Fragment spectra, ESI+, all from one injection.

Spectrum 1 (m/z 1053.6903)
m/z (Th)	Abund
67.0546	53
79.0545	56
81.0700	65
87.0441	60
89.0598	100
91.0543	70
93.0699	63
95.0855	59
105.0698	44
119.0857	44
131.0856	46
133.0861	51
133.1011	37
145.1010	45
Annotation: Tentative composition C52H102NaO19+. Another ion of the same compound would help confirm this. Estimated probability 0.74. RT = 500 s.
Peak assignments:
- m/z 145.1010 C11H13+
- m/z 131.0856 C10H11+
- m/z 119.0857 C9H11+
- m/z 105.0698 C8H9+
- m/z 95.0855 C7H11+
- m/z 93.0699 C7H9+
- m/z 91.0543 C7H7+
- m/z 89.0598 C4H9O2+
- m/z 87.0441 C4H7O2+
- m/z 81.0700 C6H9+
- m/z 79.0545 C6H7+
- m/z 67.0546 C5H7+

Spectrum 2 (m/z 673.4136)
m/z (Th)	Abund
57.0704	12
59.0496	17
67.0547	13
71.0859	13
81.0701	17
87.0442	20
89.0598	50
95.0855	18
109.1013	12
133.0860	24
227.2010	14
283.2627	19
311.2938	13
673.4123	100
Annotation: Small ions: 109.1013 C8H13+, 95.0855 C7H11+, 89.0598 C4H9O2+, 87.0442 C4H7O2+, 81.0701 C6H9+, 71.0859 C5H11+, 67.0547 C5H7+, 59.0496 C3H7O+, 57.0704 C4H9+. Ranked ion formulas (unconfirmed): C35H61O12+, score 0.26. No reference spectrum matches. RT = 500 s

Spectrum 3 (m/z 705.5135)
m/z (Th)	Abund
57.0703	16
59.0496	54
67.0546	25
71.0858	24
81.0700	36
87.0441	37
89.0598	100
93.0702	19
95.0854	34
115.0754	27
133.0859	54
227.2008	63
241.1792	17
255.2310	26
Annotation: Tentative composition C36H74NaO11+. Another ion of the same compound would help confirm this. Estimated probability 0.69. RT = 501 s.
Peak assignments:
- m/z 255.2310 C16H31O2+
- m/z 241.1792 C14H25O3+
- m/z 227.2008 C14H27O2+
- m/z 115.0754 C6H11O2+
- m/z 95.0854 C7H11+
- m/z 93.0702 C7H9+
- m/z 89.0598 C4H9O2+
- m/z 87.0441 C4H7O2+
- m/z 81.0700 C6H9+
- m/z 71.0858 C5H11+
- m/z 67.0546 C5H7+
- m/z 59.0496 C3H7O+
- m/z 57.0703 C4H9+

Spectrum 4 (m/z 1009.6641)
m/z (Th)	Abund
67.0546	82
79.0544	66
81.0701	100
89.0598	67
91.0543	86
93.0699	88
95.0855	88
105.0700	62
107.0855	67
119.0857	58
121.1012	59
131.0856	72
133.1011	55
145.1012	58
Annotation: Small ions: 145.1012 C11H13+, 131.0856 C10H11+, 121.1012 C9H13+, 119.0857 C9H11+, 107.0855 C8H11+, 105.0700 C8H9+, 95.0855 C7H11+, 93.0699 C7H9+, 91.0543 C7H7+, 89.0598 C4H9O2+, 81.0701 C6H9+, 79.0544 C6H7+, 67.0546 C5H7+. No confident formula. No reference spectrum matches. RT = 502 s

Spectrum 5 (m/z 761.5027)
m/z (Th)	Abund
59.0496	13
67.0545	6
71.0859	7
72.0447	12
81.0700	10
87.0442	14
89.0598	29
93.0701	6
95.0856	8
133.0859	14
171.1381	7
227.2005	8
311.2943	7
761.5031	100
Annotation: Likely CCCCCCCCCCCCCCCCCC(=O)OCCOCCOCCOCCOCCOCCOCCOCCOCCOCC(=O)O or a close isomer (C38H74O13, [M+Na]+). A better scan would help confirm this. Estimated probability 0.70. RT = 503 s.
Peak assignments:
- m/z 761.5031 C38H74NaO13+ precursor
- m/z 311.2943 C20H39O2+
- m/z 227.2005 C14H27O2+
- m/z 171.1381 C10H19O2+
- m/z 95.0856 C7H11+
- m/z 93.0701 C7H9+
- m/z 89.0598 C4H9O2+
- m/z 87.0442 C4H7O2+
- m/z 81.0700 C6H9+
- m/z 71.0859 C5H11+
- m/z 67.0545 C5H7+
- m/z 59.0496 C3H7O+
Structure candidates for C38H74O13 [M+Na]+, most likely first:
- CCCCCCCCCCCCCCCCCC(=O)OCCOCCOCCOCCOCCOCCOCCOCCOCCOCC(=O)O: 70%
- other: 30%

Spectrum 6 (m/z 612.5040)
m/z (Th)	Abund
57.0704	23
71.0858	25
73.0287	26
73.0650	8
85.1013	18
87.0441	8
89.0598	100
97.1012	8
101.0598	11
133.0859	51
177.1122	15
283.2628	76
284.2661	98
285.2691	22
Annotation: [M+NH4]+ of C32H66O9; a weak lead is CCCCCCCCCCCCCCCCOCCOCCOCCOCCOCCOCCOCCOCCO or something close to it. Estimated probability 0.52. RT = 503 s.
Peak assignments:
- m/z 283.2628 C18H35O2+
- m/z 101.0598 C5H9O2+
- m/z 97.1012 C7H13+
- m/z 87.0441 C4H7O2+
- m/z 85.1013 C6H13+
- m/z 73.0650 C4H9O+
- m/z 73.0287 C3H5O2+
- m/z 71.0858 C5H11+
- m/z 57.0704 C4H9+
Structure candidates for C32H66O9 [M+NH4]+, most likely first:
- CCCCCCCCCCCCCCCCOCCOCCOCCOCCOCCOCCOCCOCCO: 38%
- other: 62%

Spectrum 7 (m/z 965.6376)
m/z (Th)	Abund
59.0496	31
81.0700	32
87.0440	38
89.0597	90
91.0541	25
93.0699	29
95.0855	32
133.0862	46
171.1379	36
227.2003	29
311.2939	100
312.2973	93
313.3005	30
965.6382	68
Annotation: Small ions: 171.1379 C10H19O2+, 95.0855 C7H11+, 93.0699 C7H9+, 91.0541 C7H7+, 89.0597 C4H9O2+, 87.0440 C4H7O2+, 81.0700 C6H9+, 59.0496 C3H7O+. No confident formula. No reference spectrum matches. RT = 504 s

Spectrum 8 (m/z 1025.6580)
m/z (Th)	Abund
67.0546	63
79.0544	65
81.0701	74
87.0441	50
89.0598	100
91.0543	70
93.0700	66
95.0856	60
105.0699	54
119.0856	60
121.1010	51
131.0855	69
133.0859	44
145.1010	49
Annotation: Small ions: 145.1010 C11H13+, 131.0855 C10H11+, 121.1010 C9H13+, 119.0856 C9H11+, 105.0699 C8H9+, 95.0856 C7H11+, 93.0700 C7H9+, 91.0543 C7H7+, 89.0598 C4H9O2+, 87.0441 C4H7O2+, 81.0701 C6H9+, 79.0544 C6H7+, 67.0546 C5H7+. No confident formula. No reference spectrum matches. RT = 505 s

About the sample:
Source: Homo sapiens
MS platform: Q Exactive
Study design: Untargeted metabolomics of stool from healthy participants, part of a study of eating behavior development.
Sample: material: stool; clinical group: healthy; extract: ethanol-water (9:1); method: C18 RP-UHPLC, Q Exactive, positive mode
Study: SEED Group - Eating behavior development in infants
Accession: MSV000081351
